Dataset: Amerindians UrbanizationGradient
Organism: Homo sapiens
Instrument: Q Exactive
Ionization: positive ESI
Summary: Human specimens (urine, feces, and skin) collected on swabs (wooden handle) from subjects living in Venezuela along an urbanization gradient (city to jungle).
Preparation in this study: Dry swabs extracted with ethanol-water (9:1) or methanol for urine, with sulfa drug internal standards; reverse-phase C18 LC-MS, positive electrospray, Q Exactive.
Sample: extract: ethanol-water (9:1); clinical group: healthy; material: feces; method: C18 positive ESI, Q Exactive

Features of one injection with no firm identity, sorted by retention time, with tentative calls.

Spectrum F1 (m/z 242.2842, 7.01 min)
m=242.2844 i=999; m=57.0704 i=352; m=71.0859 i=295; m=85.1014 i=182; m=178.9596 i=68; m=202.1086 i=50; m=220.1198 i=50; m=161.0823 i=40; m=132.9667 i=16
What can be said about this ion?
The ion is C16H36N+. This scan alone may not settle the call.
Peak assignments: 242.2844 = C16H36N+ precursor; 85.1014 = C6H13+; 71.0859 = C5H11+; 57.0704 = C4H9+

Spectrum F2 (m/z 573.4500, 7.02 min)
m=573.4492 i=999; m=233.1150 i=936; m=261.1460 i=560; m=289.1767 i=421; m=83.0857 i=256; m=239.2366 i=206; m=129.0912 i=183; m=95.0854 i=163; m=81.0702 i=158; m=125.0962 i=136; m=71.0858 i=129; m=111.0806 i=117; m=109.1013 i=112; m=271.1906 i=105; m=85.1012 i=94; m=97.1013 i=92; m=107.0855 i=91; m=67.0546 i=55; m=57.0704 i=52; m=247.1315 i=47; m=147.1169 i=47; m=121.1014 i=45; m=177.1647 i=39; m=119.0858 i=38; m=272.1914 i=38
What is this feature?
Fragments with one fitting formula: 147.1169 C11H15+, 129.0912 C7H13O2+, 109.1013 C8H13+, 107.0855 C8H11+, 97.1013 C7H13+, 95.0854 C7H11+, 85.1012 C6H13+, 83.0857 C6H11+, 81.0702 C6H9+, 71.0858 C5H11+, 67.0546 C5H7+, 57.0704 C4H9+. No confident formula. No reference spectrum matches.

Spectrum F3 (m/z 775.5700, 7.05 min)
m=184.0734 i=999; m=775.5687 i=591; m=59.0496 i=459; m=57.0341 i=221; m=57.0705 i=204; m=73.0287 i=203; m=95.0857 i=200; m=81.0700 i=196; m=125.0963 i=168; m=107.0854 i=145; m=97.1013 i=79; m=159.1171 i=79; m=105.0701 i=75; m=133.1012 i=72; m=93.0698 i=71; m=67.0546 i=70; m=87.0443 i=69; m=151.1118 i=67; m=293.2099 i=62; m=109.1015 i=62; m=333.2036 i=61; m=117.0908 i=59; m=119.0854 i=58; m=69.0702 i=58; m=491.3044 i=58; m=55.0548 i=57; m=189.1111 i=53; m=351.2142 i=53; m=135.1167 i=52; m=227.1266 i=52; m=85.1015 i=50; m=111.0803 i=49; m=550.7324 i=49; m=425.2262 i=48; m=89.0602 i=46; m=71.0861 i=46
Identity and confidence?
Fragments with one fitting formula: 159.1171 C12H15+, 119.0854 C9H11+, 109.1015 C8H13+, 107.0854 C8H11+, 105.0701 C8H9+, 97.1013 C7H13+, 95.0857 C7H11+, 93.0698 C7H9+, 87.0443 C4H7O2+, 85.1015 C6H13+, 81.0700 C6H9+, 73.0287 C3H5O2+, 69.0702 C5H9+, 67.0546 C5H7+, 59.0496 C3H7O+, 57.0705 C4H9+, 57.0341 C3H5O+, 55.0548 C4H7+. No confident formula. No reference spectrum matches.

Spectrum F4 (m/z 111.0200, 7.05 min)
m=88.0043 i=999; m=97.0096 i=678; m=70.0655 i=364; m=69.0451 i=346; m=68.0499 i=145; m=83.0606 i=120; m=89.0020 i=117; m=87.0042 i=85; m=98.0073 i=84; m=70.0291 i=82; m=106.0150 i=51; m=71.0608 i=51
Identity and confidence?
No confident formula. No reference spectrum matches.

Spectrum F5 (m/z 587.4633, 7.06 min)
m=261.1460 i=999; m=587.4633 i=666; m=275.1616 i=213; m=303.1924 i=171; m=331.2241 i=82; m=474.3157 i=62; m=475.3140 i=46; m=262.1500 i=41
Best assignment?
Candidate ion formulas, none certain: C32H63N2O7+, score 0.27. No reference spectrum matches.

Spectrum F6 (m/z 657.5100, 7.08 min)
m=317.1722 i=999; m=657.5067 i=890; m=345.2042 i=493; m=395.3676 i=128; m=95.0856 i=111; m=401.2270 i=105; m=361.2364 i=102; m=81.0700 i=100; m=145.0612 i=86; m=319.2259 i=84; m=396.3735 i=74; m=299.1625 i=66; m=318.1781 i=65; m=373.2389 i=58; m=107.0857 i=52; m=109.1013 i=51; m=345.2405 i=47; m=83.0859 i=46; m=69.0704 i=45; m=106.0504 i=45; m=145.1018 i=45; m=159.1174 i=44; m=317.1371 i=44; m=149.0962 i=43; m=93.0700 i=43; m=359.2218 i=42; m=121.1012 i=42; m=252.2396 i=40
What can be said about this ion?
Ion C39H70NaO6+, likely [M+Na]+ of C39H70O6; structure open. This scan alone may not settle the call.
Peak assignments: 657.5067 = C39H70NaO6+ precursor; 395.3676 = C29H47+; 359.2218 = C22H31O4+; 345.2405 = C20H34NaO3+; 345.2042 = C19H30NaO4+; 317.1722 = C17H26NaO4+; 299.1625 = C17H24NaO3+; 159.1174 = C12H15+; 149.0962 = C10H13O+; 145.1018 = C11H13+; 109.1013 = C8H13+; 107.0857 = C8H11+; 95.0856 = C7H11+; 93.0700 = C7H9+; 83.0859 = C6H11+; 81.0700 = C6H9+; 69.0704 = C5H9+

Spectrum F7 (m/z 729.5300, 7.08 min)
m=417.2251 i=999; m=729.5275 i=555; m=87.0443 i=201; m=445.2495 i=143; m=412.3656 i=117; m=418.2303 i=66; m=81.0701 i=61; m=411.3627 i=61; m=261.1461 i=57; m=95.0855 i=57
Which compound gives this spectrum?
Fragments with one fitting formula: 95.0855 C7H11+, 87.0443 C4H7O2+, 81.0701 C6H9+. No confident formula. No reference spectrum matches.

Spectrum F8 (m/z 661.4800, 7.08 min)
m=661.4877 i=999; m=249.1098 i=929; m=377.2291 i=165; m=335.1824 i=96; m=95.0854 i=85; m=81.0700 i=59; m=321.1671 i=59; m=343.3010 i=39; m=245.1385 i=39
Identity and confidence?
Fragments with one fitting formula: 95.0854 C7H11+, 81.0700 C6H9+. Candidate ion formulas, none certain: C38H65N2O7+, score 0.13. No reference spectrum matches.

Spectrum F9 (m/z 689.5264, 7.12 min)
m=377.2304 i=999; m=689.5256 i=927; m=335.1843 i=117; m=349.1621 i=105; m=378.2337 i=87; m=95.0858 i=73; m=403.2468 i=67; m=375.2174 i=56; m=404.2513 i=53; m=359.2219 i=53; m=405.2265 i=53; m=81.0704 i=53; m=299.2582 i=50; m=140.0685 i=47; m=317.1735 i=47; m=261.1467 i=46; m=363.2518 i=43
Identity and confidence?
Fragments with one fitting formula: 95.0858 C7H11+, 81.0704 C6H9+. No confident formula. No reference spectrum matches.

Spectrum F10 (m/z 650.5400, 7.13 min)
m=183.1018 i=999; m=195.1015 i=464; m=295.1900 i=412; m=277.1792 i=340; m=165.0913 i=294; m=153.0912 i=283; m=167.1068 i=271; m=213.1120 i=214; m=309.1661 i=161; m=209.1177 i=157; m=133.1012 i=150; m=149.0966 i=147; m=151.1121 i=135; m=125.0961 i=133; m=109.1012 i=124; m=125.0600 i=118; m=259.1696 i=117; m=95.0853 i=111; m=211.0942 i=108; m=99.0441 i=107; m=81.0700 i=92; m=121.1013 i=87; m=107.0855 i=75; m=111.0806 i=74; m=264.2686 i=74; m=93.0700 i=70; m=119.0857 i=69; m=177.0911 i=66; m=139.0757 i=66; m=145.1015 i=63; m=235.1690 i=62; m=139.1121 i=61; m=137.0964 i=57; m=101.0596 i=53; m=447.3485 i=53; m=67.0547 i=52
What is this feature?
Fragments with one fitting formula: 151.1121 C10H15O+, 149.0966 C10H13O+, 145.1015 C11H13+, 139.1121 C9H15O+, 137.0964 C9H13O+, 125.0600 C7H9O2+, 119.0857 C9H11+, 111.0806 C7H11O+, 109.1012 C8H13+, 107.0855 C8H11+, 95.0853 C7H11+, 93.0700 C7H9+, 81.0700 C6H9+, 67.0547 C5H7+. No confident formula. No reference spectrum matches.

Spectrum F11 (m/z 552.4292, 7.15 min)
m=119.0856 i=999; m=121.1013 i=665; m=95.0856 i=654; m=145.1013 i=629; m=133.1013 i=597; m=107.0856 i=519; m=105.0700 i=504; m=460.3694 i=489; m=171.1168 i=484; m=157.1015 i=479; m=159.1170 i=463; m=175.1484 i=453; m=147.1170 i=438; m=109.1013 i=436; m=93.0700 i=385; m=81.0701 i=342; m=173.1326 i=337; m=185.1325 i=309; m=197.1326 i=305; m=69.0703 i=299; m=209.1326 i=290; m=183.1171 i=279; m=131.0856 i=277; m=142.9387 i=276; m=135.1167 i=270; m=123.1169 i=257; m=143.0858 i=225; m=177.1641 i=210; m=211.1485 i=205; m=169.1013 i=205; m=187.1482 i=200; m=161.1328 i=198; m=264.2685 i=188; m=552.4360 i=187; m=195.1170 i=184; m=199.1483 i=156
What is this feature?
Fragments with one fitting formula: 173.1326 C13H17+, 171.1168 C13H15+, 169.1013 C13H13+, 161.1328 C12H17+, 159.1170 C12H15+, 157.1015 C12H13+, 147.1170 C11H15+, 145.1013 C11H13+, 143.0858 C11H11+, 131.0856 C10H11+, 123.1169 C9H15+, 119.0856 C9H11+, 109.1013 C8H13+, 107.0856 C8H11+, 105.0700 C8H9+, 95.0856 C7H11+, 93.0700 C7H9+, 81.0701 C6H9+, 69.0703 C5H9+. No confident formula. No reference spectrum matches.

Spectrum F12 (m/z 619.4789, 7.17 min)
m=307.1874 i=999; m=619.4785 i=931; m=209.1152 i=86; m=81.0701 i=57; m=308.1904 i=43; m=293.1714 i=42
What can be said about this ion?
Tentative composition C33H68N2O6P+. This scan alone may not settle the call.

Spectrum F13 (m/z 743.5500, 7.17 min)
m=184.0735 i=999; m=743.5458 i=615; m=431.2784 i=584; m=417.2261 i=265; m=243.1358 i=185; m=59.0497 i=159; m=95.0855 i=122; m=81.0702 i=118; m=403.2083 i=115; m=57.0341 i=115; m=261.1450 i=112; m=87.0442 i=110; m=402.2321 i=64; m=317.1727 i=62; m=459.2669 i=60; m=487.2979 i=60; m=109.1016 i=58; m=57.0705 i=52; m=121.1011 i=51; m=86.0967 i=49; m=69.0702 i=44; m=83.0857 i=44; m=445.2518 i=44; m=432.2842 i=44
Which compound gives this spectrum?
Fragments with one fitting formula: 109.1016 C8H13+, 95.0855 C7H11+, 87.0442 C4H7O2+, 81.0702 C6H9+, 59.0497 C3H7O+, 57.0705 C4H9+, 57.0341 C3H5O+. No confident formula. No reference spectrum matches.

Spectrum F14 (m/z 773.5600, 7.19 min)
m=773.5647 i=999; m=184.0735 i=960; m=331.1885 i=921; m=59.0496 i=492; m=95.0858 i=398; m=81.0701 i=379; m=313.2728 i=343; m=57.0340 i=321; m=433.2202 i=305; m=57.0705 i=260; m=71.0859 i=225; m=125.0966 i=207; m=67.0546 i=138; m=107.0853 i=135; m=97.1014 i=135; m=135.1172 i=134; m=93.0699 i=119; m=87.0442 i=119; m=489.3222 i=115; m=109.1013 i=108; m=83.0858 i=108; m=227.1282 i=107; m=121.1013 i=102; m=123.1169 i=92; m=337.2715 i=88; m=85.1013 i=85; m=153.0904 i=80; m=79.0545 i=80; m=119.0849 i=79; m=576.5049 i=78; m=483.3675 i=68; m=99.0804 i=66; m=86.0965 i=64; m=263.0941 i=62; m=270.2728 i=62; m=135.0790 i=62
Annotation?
Fragments with one fitting formula: 123.1169 C9H15+, 119.0849 C9H11+, 109.1013 C8H13+, 107.0853 C8H11+, 97.1014 C7H13+, 95.0858 C7H11+, 93.0699 C7H9+, 87.0442 C4H7O2+, 86.0965 C5H12N+, 85.1013 C6H13+, 83.0858 C6H11+, 81.0701 C6H9+, 79.0545 C6H7+, 71.0859 C5H11+, 67.0546 C5H7+, 59.0496 C3H7O+, 57.0705 C4H9+, 57.0340 C3H5O+. No confident formula. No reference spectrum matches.

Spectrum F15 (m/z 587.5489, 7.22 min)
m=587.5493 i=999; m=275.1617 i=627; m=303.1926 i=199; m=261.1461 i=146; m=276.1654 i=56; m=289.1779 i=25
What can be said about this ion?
Tentative composition C36H72N2NaO2+. Another ion of the same compound would help confirm this.

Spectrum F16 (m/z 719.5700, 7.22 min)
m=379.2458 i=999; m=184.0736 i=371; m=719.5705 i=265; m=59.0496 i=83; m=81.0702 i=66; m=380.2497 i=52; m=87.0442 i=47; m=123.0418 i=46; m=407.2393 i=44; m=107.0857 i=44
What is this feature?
Tentative composition C39H80N2O7P+. This scan alone may not settle the call.
